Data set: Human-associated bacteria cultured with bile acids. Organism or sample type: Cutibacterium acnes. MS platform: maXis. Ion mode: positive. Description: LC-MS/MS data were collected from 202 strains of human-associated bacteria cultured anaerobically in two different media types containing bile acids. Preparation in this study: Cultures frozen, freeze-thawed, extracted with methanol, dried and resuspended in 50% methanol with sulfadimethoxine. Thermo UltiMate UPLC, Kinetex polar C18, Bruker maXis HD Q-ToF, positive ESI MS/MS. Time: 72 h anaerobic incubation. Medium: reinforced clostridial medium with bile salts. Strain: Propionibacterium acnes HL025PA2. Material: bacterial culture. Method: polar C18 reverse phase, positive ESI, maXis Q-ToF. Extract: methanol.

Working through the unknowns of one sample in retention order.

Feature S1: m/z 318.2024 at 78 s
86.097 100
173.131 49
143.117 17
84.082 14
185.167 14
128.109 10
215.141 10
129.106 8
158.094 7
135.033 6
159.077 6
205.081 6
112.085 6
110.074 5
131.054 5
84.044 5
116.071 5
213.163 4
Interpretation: Tentative composition C14H28N3O5+. This scan alone may not settle the call.

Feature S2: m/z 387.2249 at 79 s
187.109 100
86.097 80 C5H12N+
215.141 42
173.129 38 C8H17N2O2+
259.096 32
148.061 31 C5H10NO4+
102.056 19 C4H8NO2+
84.045 19 C4H6NO+
130.050 17 C5H8NO3+
277.108 14
203.107 14 C13H15O2+ (C4H16N4O4 lost)
241.080 13
129.104 12
188.109 10
255.103 10
84.080 9 C5H10N+
120.083 9
147.082 7
Interpretation: Tentative composition C17H31N4O6+. Estimated probability 0.67.

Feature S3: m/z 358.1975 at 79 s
86.096 100 C5H12N+
189.089 62 C10H11N3O+•
129.104 49
183.150 46 C10H19N2O+ (C6H9NO5 lost)
86.061 40
143.116 37
84.081 31 C5H10N+
169.100 29
181.098 23 C9H13N2O2+ (C7H15NO4 lost)
186.012 17
110.070 17
130.050 16 C5H8NO3+
141.102 16 C7H13N2O+
102.057 15
110.025 14
136.040 13 C7H6NO2+
302.100 13
190.093 12
Interpretation: Tentative composition C16H28N3O6+. Estimated probability 0.57.

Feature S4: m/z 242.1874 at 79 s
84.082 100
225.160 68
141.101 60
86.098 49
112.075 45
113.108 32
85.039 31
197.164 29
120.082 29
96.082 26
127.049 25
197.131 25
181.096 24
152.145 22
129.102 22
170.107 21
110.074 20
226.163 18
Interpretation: Composition C12H24N3O2+; not identified further. This scan alone may not settle the call.

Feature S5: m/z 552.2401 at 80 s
293.152 100 C20H21O2+
468.197 86 C21H30N3O9+ (CH8O4 lost)
230.141 78 C14H18N2O+•
355.119 57
498.210 50 C22H32N3O10+ (3 H2O lost)
194.118 42 C11H16NO2+
321.145 42
171.113 42 C8H15N2O2+
195.151 42
212.135 31
481.208 29 C22H31N3O9+•
129.106 27
323.158 27 C16H23N2O5+
294.155 27
480.198 22 C22H30N3O9+ (H8O4 lost)
310.136 22
331.103 21 C14H19O9+
469.204 20 C18H33N2O12+ (C4H5NO lost)
Interpretation: C22H38N3O13+; most likely C22H37N3O13 as [M+H]+. No structure assigned. This scan alone may not settle the call. Estimated probability 0.72.

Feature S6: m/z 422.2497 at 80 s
241.155 100 C12H21N2O3+ (C6H15NO5 lost)
84.082 74
195.151 74
126.091 55 C7H12NO+
210.113 47 C11H16NO3+
110.071 32 C5H8N3+
143.117 25 C7H15N2O+
369.202 25 C18H29N2O6+ (2 H2O + NH3 lost)
140.073 23
242.160 22
260.203 22
221.128 21 C12H17N2O2+
243.170 21 C12H23N2O3+ (C6H13NO5 lost)
249.122 20
212.131 20 C14H16N2+•
141.074 19
223.112 18 C16H15O+ (C2H21N3O7 lost)
307.134 18
Interpretation: C18H36N3O8+; most likely C18H35N3O8 as [M+H]+. No structure assigned. This scan alone may not settle the call. Estimated probability 0.75.

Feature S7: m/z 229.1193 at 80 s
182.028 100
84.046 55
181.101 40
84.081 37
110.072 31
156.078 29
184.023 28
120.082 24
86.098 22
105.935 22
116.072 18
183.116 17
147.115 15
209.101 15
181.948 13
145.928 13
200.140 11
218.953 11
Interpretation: Tentative composition C10H17N2O4+. This scan alone may not settle the call. Some main peaks are unassigned, so the spectrum may be mixed.

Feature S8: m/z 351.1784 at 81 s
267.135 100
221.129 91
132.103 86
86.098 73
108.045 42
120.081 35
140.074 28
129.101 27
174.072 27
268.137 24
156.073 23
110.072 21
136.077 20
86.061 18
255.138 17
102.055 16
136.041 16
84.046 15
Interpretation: Tentative composition C14H27N2O8+. This scan alone may not settle the call.

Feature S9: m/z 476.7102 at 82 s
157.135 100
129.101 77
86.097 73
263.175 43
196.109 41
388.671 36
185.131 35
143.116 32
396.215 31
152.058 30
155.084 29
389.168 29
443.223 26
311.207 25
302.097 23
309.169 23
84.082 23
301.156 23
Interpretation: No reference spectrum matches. Formula: undetermined. Small ions: 86.097 C5H12N+, 84.082 C5H10N+.

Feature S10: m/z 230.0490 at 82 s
126.055 100 C6H8NO2+ (C3H4O2S lost)
184.043 84 C8H10NO2S+ (CH2O2 lost)
84.081 53 C5H10N+ (C4H2O4S lost)
181.096 41
100.022 24 C4H6NS+ (C5H6O4 lost)
182.030 23
110.075 22
166.031 21
85.029 19 C4H5O2+ (C5H7NO2S lost)
83.014 17
86.096 17
153.101 16
230.049 16 C9H12NO4S+ (precursor)
202.056 16
128.952 16
116.073 16
170.031 15
140.069 15
Interpretation: Tentative composition C9H12NO4S+. Estimated probability 0.57.

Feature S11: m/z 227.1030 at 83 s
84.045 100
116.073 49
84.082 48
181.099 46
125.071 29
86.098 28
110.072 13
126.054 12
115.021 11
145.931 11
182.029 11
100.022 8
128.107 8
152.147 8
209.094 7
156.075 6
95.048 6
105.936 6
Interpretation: C10H15N2O4+; most likely C10H14N2O4 as [M+H]+. No structure assigned.

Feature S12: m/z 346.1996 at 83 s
201.124 100 C9H17N2O3+ (C6H11NO3 lost)
86.098 91
116.071 72 C5H10NO2+
227.106 66 C13H13N3O+•
185.164 41 C10H21N2O+ (C5H7NO5 lost)
102.057 36
84.046 22
202.127 18
229.116 17
110.074 15
171.081 15 C12H11O+ (C3H17N3O5 lost)
84.080 13 C5H10N+
244.164 11 C11H22N3O3+ (C4H6O3 lost)
183.111 10
187.114 9
129.079 9
103.059 9
171.112 9 C8H15N2O2+ (C7H13NO4 lost)
Interpretation: C15H28N3O6+; most likely C15H27N3O6 as [M+H]+. No structure assigned. Estimated probability 0.89.

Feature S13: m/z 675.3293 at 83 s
675.329 100 C27H47N8O12+ (precursor)
658.306 12 C27H44N7O12+ (NH3 lost)
241.133 11 C15H17N2O+
529.263 8
269.126 8 C12H13N8+
546.292 8
547.285 7
243.138 7 C16H19O2+
528.290 6
660.328 6
483.252 5
140.081 4
297.121 3
672.277 3
522.254 3
116.075 3
394.128 3
325.143 3 C20H21O4+
Interpretation: C27H47N8O12+; most likely C27H46N8O12 as [M+H]+. No structure assigned. This scan alone may not settle the call. Estimated probability 0.74.
Ranked candidates for C27H46N8O12 [M+H]+: CC(C)CC(NC(=O)C(CCC(=O)O)NC(=O)C(N)CCCN=C(N)N)C(=O)NC(CCC(=O)O)C(=O)NC(CCC(=O)O)C(=O)O (0.12) | CCC(C)C(NC(=O)C(CCC(=O)O)NC(=O)C(N)CCCNC(=N)N)C(=O)NC(CCC(=O)O)C(=O)NC(CCC(=O)O)C(=O)O (in silico) (0.03) | not listed (0.85)

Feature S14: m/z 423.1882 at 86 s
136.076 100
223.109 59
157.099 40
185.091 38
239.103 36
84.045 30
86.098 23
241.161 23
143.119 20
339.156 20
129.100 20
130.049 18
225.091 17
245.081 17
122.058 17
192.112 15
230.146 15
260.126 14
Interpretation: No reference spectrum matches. Formula: undetermined. Small ions: 136.076 C8H10NO+, 130.049 C5H8NO3+, 84.045 C4H6NO+.

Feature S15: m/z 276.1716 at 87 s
84.082 100
120.081 96 C8H10N+ (C7H12N2O2 lost)
91.055 95 C7H7+ (C8H15N3O2 lost)
86.098 44
129.104 43
175.086 43 C10H11N2O+ (C5H11NO lost)
259.146 38
130.065 35 C9H8N+ (C6H14N2O2 lost)
186.130 21
137.109 20
121.085 20
117.066 19 C4H9N2O2+ (C11H13N lost)
144.088 19
231.149 18 C14H19N2O+ (CH3NO lost)
112.076 17 C6H10NO+ (C9H12N2O lost)
110.073 17
168.089 15 C8H12N2O2+•
177.102 14 C10H13N2O+ (C5H9NO lost)
Interpretation: Tentative composition C15H22N3O2+. Estimated probability 0.58.

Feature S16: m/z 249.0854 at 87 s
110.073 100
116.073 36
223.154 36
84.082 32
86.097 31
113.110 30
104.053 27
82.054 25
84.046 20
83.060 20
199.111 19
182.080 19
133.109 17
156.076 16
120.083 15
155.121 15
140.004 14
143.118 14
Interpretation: Tentative composition C10H14N2NaO4+. This scan alone may not settle the call. Some main peaks are unassigned, so the spectrum may be mixed.

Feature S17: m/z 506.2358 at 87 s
279.134 100 C14H19N2O4+
216.125 55 C13H16N2O+•
307.129 55
422.191 29 C20H28N3O7+ (CH8O4 lost)
150.092 29 C9H12NO+
309.143 27 C15H21N2O5+ (C6H15NO6 lost)
230.141 23 C14H18N2O+•
198.112 22 C10H16NO3+
181.131 20
247.109 20 C13H15N2O3+
355.156 17
84.045 16 C4H6NO+
337.137 15
308.130 15
187.109 14
234.136 14 C13H18N2O2+•
281.149 14 C14H21N2O4+
246.099 14 C13H14N2O3+•
Interpretation: C21H36N3O11+; most likely C21H35N3O11 as [M+H]+. No structure assigned. Estimated probability 0.73.
Ranked candidates for C21H35N3O11 [M+H]+: CC(C)C(NCC(=O)C(O)C(O)C(O)CO)C(=O)NC(CCC(=O)O)C(=O)N1CCCC1C(=O)O (in silico) (0.13) | not listed (0.87)

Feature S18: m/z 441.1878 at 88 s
244.131 100
405.166 41 C20H25N2O7+ (2 H2O lost)
357.144 38 C19H21N2O5+ (CH8O4 lost)
147.076 36 C5H11N2O3+
262.110 31 C17H14N2O+•
280.121 28 C17H16N2O2+•
138.055 23 C7H8NO2+
245.132 21
130.053 21 C8H6N2+•
136.077 18 C8H10NO+
116.072 17
281.126 14
225.164 13 C17H21+
276.094 13 C10H16N2O7+•
151.100 12
423.175 12 C20H27N2O8+ (H2O lost)
242.102 12 C11H16NO5+ (C9H13NO4 lost)
86.098 11
Interpretation: C20H29N2O9+; most likely C20H28N2O9 as [M+H]+. No structure assigned. This scan alone may not settle the call. Estimated probability 0.86.
Ranked candidates for C20H28N2O9 [M+H]+: O=C(CNC(Cc1ccc(O)cc1)C(=O)N1CCCC1C(=O)O)C(O)C(O)C(O)CO (in silico) (0.06) | O=C(O)C1CCCN1C(=O)C(Cc1ccc(O)cc1)NCC1(O)OC(CO)C(O)C1O (in silico) (0.05) | not listed (0.89)

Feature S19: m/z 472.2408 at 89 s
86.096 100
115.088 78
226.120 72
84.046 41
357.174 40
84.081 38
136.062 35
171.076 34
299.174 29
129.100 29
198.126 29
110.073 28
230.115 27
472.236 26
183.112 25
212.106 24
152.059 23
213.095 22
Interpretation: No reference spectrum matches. Formula: undetermined. Small ions: 171.076 C7H11N2O3+, 86.096 C5H12N+, 84.081 C5H10N+.

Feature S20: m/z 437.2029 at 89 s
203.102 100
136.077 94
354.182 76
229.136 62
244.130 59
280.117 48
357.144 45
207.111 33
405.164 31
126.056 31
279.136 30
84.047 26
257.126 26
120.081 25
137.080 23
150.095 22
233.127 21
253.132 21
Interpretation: Tentative composition C20H29N4O7+. This scan alone may not settle the call.

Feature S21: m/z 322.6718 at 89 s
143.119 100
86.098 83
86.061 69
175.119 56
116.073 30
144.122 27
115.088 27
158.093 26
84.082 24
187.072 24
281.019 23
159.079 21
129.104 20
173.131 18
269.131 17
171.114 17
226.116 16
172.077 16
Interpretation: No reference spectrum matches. Formula: undetermined. Small ions: 86.061 C4H8NO+, 84.082 C5H10N+.

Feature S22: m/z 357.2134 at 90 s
189.088 100 C7H13N2O4+ (C9H16N2O lost)
129.104 54
244.133 38 C15H18NO2+ (CH11N3O3 lost)
86.098 37
183.151 32
143.117 27 C7H15N2O+
147.078 26 C8H9N3+•
84.082 21
86.060 20 C4H8NO+
183.117 18 C14H15+ (C2H14N4O5 lost)
266.119 17
190.089 17
240.135 14
199.184 12
148.061 12 C5H10NO4+
171.075 11
357.209 11 C16H29N4O5+ (precursor)
130.088 11
Interpretation: Tentatively Ile-Pro-Gln, CCC(C)C(N)C(=O)N1CCCC1C(=O)NC(CCC(N)=O)C(=O)O or a related isomer (C16H28N4O5, [M+H]+). This scan alone may not settle the call. Estimated probability 0.52.
Ranked candidates for C16H28N4O5 [M+H]+: Ile-Pro-Gln, CCC(C)C(N)C(=O)N1CCCC1C(=O)NC(CCC(N)=O)C(=O)O (0.35) | Leu-Pro-Gln, CC(C)CC(N)C(=O)N1CCCC1C(=O)NC(CCC(N)=O)C(=O)O (0.18) | not listed (0.47)

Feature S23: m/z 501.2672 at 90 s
203.104 100
157.134 41 C8H17N2O+
86.098 33
241.084 27 C11H9N6O+
283.090 23 C7H15N4O8+
185.128 23 C9H17N2O2+
187.106 21
204.107 21
164.107 20 C10H14NO+
317.146 18 C12H21N4O6+ (C9H16N2O2 lost)
150.091 17 C9H12NO+
279.134 17 C14H19N2O4+
309.149 16
110.072 14 C5H8N3+
422.185 14
230.109 14
216.123 13
265.112 12
Interpretation: Tentative composition C21H37N6O8+. This scan alone may not settle the call. Estimated probability 0.77.
Ranked candidates for C21H36N6O8 [M+H]+: CC(C)CC(NC(=O)C(C)N)C(=O)NC(CC(N)=O)C(=O)NC(CO)C(=O)N1CCCC1C(=O)O (0.11) | CCC(C)C(N)C(=O)NC(C)C(=O)NCC(=O)NCC(=O)N1CCCC1C(=O)NC(CO)C(=O)O (0.06) | not listed (0.83)

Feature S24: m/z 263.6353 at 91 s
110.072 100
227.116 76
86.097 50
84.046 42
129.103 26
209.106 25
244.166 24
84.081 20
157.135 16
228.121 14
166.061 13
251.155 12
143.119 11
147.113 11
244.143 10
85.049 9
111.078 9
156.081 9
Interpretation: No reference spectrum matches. Formula: undetermined.

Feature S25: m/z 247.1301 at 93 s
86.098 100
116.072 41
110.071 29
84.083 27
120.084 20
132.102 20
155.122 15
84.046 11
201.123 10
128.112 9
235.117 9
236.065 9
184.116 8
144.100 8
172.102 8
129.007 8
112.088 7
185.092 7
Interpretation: Composition C10H19N2O5+; not identified further. This scan alone may not settle the call.
